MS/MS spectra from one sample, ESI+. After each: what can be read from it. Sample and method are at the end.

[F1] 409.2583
409.258 | 1.000 "precursor"; 407.242 | 0.138; 269.139 | 0.050; 407.207 | 0.036; 205.125 | 0.031 "C13H17O2+"; 223.135 | 0.022 "C13H19O3+"; 133.102 | 0.021 "C10H13+"; 109.102 | 0.021 "C8H13+"; 249.148 | 0.019 "C13H22NaO3+"; 125.096 | 0.019; 99.044 | 0.018; 209.121 | 0.018 "C12H17O3+"; 347.186 | 0.018; 191.109 | 0.018 "C12H15O2+"; 283.150 | 0.018 "C13H24NaO5+"; 295.156 | 0.016 "C14H24NaO5+"; 121.066 | 0.016 "C8H9O+"; 137.096 | 0.015; 305.180 | 0.015; 135.083 | 0.015 "C9H11O+"; 147.116 | 0.014; 159.115 | 0.014
Ion formula probably C21H38NaO6+. This scan alone may not settle the call. RT = 6.1 min

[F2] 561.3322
559.326 | 1.000; 227.129 | 0.883 "C12H19O4+"; 171.102 | 0.818 "C9H15O3+"; 125.097 | 0.636 "C8H13O+"; 373.223 | 0.594 "C19H33O7+"; 157.087 | 0.568 "C8H13O3+"; 213.113 | 0.520 "C11H17O4+"; 355.215 | 0.474 "C19H31O6+"; 189.112 | 0.463 "C9H17O4+"; 387.240 | 0.429 "C20H35O7+"; 543.323 | 0.422 "C28H47O10+ (loss of H2O)"; 245.140 | 0.407 "C12H21O5+"; 401.221 | 0.379 "C20H33O8+"; 369.229 | 0.330 "C20H33O6+"; 525.308 | 0.321 "C28H45O9+ (loss of 2 H2O)"; 231.124 | 0.255 "C11H19O5+"; 153.092 | 0.237 "C9H13O2+"; 175.098 | 0.229 "C8H15O4+"; 228.134 | 0.220; 111.082 | 0.219 "C7H11O+"; 415.233 | 0.215 "C21H35O8+"; 97.102 | 0.213 "C7H13+"
Ion formula probably C28H49O11+. RT = 6.1 min

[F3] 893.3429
177.056 | 1.000 "C10H9O3+"; 355.120 | 0.307 "C20H19O6+"; 201.055 | 0.263 "C12H9O3+"; 137.060 | 0.196 "C8H9O2+"; 145.029 | 0.145 "C9H5O2+"; 178.059 | 0.113; 203.107 | 0.064 "C13H15O2+"; 356.124 | 0.061; 337.110 | 0.057 "C20H17O5+"; 327.159 | 0.047 "C20H23O4+"; 325.110 | 0.044 "C19H17O5+"; 315.123 | 0.041 "C18H19O5+"; 151.076 | 0.041 "C9H11O2+"; 247.062 | 0.037; 175.040 | 0.037; 305.082 | 0.036; 163.078 | 0.034; 475.215 | 0.030; 425.124 | 0.030; 189.093 | 0.029; 175.077 | 0.025; 297.113 | 0.025
Ion C50H53O15+, likely [M+H]+ of C50H52O15; structure open. RT = 6.1 min

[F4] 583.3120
583.312 | 1.000 "precursor"; 581.331 | 0.161; 395.206 | 0.146; 409.221 | 0.091; 227.128 | 0.066; 580.356 | 0.060; 423.205 | 0.052 "C20H32NaO8+"; 211.095 | 0.038; 125.096 | 0.030 "C8H13O+"; 410.229 | 0.023; 396.206 | 0.022; 213.113 | 0.022; 171.102 | 0.022; 183.103 | 0.020 "C10H15O3+"; 197.081 | 0.020; 437.219 | 0.020 "C21H34NaO8+"; 245.141 | 0.019 "C12H21O5+"; 424.207 | 0.016; 189.114 | 0.016 "C9H17O4+"; 123.079 | 0.014 "C6H12NaO+"; 165.091 | 0.014 "C10H13O2+"; 133.102 | 0.014 "C10H13+"
Ion C28H48NaO11+, likely [M+Na]+ of C28H48O11; structure open. This scan alone may not settle the call. RT = 6.1 min

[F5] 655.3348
655.333 | 1.000 "precursor"; 653.353 | 0.296; 467.227 | 0.095; 437.214 | 0.093; 652.378 | 0.082; 609.329 | 0.063 "C30H50NaO11+ (loss of CH2O2)"; 593.333 | 0.056 "C30H50NaO10+ (loss of CH2O3)"; 227.128 | 0.054; 211.094 | 0.053 "C9H16NaO4+"; 468.229 | 0.046; 455.228 | 0.040; 423.240 | 0.038; 405.227 | 0.034; 439.237 | 0.032; 163.112 | 0.026; 610.335 | 0.024; 125.100 | 0.022; 637.352 | 0.022; 155.108 | 0.021 "C9H15O2+"; 241.107 | 0.020; 449.220 | 0.020; 189.113 | 0.020 "C9H17O4+"
Ion formula probably C31H52NaO13+. RT = 6.1 min

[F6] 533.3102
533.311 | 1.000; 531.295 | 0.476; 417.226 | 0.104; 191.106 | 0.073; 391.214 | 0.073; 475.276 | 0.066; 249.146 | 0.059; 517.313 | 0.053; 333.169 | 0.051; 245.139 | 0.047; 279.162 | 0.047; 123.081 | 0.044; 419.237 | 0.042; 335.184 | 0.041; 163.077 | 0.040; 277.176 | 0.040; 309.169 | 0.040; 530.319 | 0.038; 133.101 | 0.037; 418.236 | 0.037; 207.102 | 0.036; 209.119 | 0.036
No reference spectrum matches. No confident formula. RT = 6.2 min

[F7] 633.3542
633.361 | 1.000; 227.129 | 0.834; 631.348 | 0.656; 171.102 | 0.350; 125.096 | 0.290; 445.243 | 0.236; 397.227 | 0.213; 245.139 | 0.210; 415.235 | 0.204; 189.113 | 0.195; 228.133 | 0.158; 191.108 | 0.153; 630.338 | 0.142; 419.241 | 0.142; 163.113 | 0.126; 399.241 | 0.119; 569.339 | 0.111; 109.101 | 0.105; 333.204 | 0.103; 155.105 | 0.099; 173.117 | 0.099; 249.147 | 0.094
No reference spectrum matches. No confident formula. Mass differences fit CH2O2 + H2O to 569.339. RT = 6.2 min

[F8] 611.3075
611.307 | 1.000 "precursor"; 423.201 | 0.213; 437.219 | 0.126; 211.095 | 0.096; 424.204 | 0.057; 227.130 | 0.051 "C12H19O4+"; 609.328 | 0.047; 197.080 | 0.040; 438.221 | 0.028; 213.113 | 0.024; 608.356 | 0.018; 125.097 | 0.017 "C8H13O+"; 171.103 | 0.016 "C9H15O3+"; 401.219 | 0.015; 189.115 | 0.013 "C9H17O4+"; 157.085 | 0.011; 415.235 | 0.010; 228.134 | 0.008; 425.212 | 0.008; 153.092 | 0.008; 212.098 | 0.008; 97.103 | 0.007
Ion formula probably C29H48NaO12+. RT = 6.2 min

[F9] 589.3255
227.129 | 1.000 "C12H19O4+"; 401.220 | 0.512 "C20H33O8+"; 213.113 | 0.511 "C11H17O4+"; 171.103 | 0.481 "C9H15O3+"; 383.209 | 0.388 "C20H31O7+"; 125.097 | 0.383 "C8H13O+"; 189.113 | 0.341 "C9H17O4+"; 397.224 | 0.287 "C21H33O7+"; 157.087 | 0.256 "C8H13O3+"; 415.235 | 0.247 "C21H35O8+"; 245.141 | 0.196 "C12H21O5+"; 228.132 | 0.189; 153.091 | 0.183 "C9H13O2+"; 571.313 | 0.183 "C29H47O11+ (loss of H2O)"; 553.304 | 0.182 "C29H45O10+ (loss of 2 H2O)"; 587.326 | 0.145; 535.291 | 0.140 "C29H43O9+ (loss of 3 H2O)"; 402.223 | 0.135; 365.198 | 0.124 "C20H29O6+"; 97.102 | 0.116 "C7H13+"; 111.081 | 0.103 "C7H11O+"; 139.077 | 0.098 "C8H11O2+"
Ion formula probably C29H49O12+. RT = 6.2 min

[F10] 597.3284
597.327 | 1.000 "precursor"; 595.347 | 0.327; 409.222 | 0.220; 227.130 | 0.122 "C12H19O4+"; 437.219 | 0.083 "C21H34NaO8+"; 211.094 | 0.074 "C9H16NaO4+"; 125.097 | 0.056 "C8H13O+"; 594.336 | 0.052; 413.217 | 0.050; 171.102 | 0.050 "C9H15O3+"; 410.224 | 0.045; 189.113 | 0.043 "C9H17O4+"; 123.082 | 0.042 "C8H11O+"; 397.225 | 0.039; 438.222 | 0.030; 153.091 | 0.028 "C9H13O2+"; 387.240 | 0.027; 351.215 | 0.026; 183.102 | 0.026; 583.312 | 0.025 "C28H48NaO11+ (loss of CH2)"; 245.141 | 0.022 "C12H21O5+"; 407.243 | 0.021
Ion formula C29H50NaO11+; adduct and structure open. Likely class: Glycerolipids. RT = 6.3 min

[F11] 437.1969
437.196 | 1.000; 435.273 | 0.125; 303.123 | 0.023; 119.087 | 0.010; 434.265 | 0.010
Ion formula probably C24H30NaO6+. This scan alone may not settle the call. RT = 6.4 min

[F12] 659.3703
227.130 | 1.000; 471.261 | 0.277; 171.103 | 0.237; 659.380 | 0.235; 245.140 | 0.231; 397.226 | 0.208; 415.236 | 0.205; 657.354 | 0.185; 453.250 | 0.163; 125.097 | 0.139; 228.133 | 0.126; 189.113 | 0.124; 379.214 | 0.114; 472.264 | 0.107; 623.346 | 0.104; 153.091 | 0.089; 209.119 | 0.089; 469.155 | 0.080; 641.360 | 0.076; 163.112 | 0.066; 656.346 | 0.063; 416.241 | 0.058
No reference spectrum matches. Candidate ion formulas, none certain: C33H55O13+ (92% of fragment height); C39H51N2O7+ (92% of fragment height). Top candidate: [M+H]+ of C33H54O13. If C33H55O13+: assigned ions: 641.360 C33H53O12+, 623.346 C33H51O11+, 471.261 C24H39O9+, 453.250 C24H37O8+, 415.236 C21H35O8+, 397.226 C21H33O7+, 379.214 C21H31O6+, 245.140 C12H21O5+, 227.130 C12H19O4+, 209.119 C12H17O3+, 189.113 C9H17O4+, 171.103 C9H15O3+, 163.112 C11H15O+, 153.091 C9H13O2+, 125.097 C8H13O+. Mass differences fit 2 H2O to 623.346. RT = 6.4 min

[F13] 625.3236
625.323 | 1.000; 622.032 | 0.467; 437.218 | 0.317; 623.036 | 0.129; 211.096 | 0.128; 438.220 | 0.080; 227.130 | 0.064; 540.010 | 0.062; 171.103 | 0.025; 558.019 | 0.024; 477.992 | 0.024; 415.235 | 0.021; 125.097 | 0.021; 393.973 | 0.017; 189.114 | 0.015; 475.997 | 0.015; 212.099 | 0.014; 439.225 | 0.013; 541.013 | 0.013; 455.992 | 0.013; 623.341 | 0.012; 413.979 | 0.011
Ion formula C30H50NaO12+; adduct and structure open. RT = 6.4 min

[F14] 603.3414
227.129 | 1.000 "C12H19O4+"; 415.235 | 0.608 "C21H35O8+"; 397.225 | 0.579 "C21H33O7+"; 171.103 | 0.481 "C9H15O3+"; 125.097 | 0.353 "C8H13O+"; 189.113 | 0.305 "C9H17O4+"; 153.092 | 0.172 "C9H13O2+"; 416.239 | 0.156; 228.132 | 0.152; 567.319 | 0.148 "C30H47O10+ (loss of 2 H2O)"; 585.330 | 0.143 "C30H49O11+ (loss of H2O)"; 398.228 | 0.142; 245.140 | 0.126 "C12H21O5+"; 379.214 | 0.124 "C21H31O6+"; 97.102 | 0.115 "C7H13+"; 549.308 | 0.075 "C30H45O9+ (loss of 3 H2O)"; 172.106 | 0.052; 568.324 | 0.049; 586.332 | 0.048; 143.108 | 0.041 "C8H15O2+"; 107.087 | 0.040 "C8H11+"; 190.117 | 0.032
Ion formula probably C30H51O12+. RT = 6.4 min

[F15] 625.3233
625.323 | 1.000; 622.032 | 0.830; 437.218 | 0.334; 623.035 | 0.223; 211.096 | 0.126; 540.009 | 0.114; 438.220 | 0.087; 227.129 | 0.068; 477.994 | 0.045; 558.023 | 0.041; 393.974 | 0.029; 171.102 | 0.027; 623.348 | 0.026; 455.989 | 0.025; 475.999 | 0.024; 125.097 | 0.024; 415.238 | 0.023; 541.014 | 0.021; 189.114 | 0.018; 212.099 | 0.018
Ion formula probably C30H50NaO12+. This scan alone may not settle the call. RT = 6.4 min

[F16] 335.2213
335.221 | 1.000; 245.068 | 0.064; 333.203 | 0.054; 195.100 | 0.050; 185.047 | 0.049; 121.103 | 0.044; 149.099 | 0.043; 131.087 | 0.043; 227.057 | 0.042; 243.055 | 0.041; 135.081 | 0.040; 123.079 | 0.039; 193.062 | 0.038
Ion formula C18H32NaO4+; adduct and structure open. This scan alone may not settle the call. RT = 6.4 min

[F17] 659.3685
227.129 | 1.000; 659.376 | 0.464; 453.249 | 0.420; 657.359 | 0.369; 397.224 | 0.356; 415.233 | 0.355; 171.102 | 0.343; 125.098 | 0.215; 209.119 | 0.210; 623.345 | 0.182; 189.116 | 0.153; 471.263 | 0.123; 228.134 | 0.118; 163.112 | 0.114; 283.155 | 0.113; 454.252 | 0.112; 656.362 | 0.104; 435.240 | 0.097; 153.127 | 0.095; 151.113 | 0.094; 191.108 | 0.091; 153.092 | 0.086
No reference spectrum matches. No confident formula. Mass differences fit 2 H2O to 623.345. RT = 6.5 min

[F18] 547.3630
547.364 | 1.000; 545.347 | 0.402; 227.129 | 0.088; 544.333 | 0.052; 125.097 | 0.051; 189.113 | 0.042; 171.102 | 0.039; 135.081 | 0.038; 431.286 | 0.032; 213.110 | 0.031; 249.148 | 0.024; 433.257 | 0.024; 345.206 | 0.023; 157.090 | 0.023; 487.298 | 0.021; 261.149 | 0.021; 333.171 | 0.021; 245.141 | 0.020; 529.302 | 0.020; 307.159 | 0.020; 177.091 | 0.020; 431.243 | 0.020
Ion formula probably C30H52NaO7+. This scan alone may not settle the call. RT = 6.5 min

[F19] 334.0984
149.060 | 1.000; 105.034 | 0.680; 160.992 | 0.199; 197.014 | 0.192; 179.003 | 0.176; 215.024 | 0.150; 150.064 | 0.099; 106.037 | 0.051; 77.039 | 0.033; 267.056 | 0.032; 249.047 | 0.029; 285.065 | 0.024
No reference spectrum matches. No confident formula. RT = 6.6 min

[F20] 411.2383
411.237 | 1.000 "precursor"; 211.096 | 0.178; 201.149 | 0.152 "C11H21O3+"; 267.123 | 0.128 "C12H20NaO5+"; 119.087 | 0.086 "C9H11+"; 125.098 | 0.081 "C8H13O+"; 409.255 | 0.070; 133.103 | 0.063 "C10H13+"; 409.226 | 0.059; 227.060 | 0.056; 105.035 | 0.054 "C7H5O+"; 127.111 | 0.053 "C8H15O+"; 149.061 | 0.052 "C9H9O2+"; 137.099 | 0.050; 165.092 | 0.047 "C10H13O2+"; 163.114 | 0.046 "C11H15O+"; 193.122 | 0.045; 171.035 | 0.043; 157.105 | 0.041; 95.085 | 0.040; 245.070 | 0.038; 123.081 | 0.034 "C8H11O+"
Ion formula probably C20H36NaO7+. RT = 6.7 min

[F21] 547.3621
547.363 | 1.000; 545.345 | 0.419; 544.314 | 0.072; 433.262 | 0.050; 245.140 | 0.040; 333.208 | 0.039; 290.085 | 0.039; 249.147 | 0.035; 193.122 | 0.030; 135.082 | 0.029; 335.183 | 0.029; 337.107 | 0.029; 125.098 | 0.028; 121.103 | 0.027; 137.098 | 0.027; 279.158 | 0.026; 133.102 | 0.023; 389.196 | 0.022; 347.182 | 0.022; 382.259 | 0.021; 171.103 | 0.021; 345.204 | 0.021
Ion formula probably C30H52NaO7+. This scan alone may not settle the call. RT = 6.7 min

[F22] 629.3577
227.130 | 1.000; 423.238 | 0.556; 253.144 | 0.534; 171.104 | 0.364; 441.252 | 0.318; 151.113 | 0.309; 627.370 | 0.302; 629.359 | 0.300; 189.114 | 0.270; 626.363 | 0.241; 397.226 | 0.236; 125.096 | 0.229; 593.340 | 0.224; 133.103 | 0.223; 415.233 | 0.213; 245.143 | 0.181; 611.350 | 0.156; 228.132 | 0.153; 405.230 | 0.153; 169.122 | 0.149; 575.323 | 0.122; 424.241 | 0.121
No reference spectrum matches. Candidate ion formulas, none certain: C36H50N2NaO6+ (90% of fragment height). Mass differences fit H2O to 611.350, 2 H2O to 593.340, 3 H2O to 575.323. RT = 6.7 min

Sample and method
Species: Homo sapiens
Mass spectrometer: maXis
Study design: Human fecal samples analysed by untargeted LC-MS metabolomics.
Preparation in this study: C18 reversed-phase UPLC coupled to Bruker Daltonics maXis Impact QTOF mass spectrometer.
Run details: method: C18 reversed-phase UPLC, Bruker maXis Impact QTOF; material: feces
Project: ONR - Human- QTOF
Tags: human, fecal
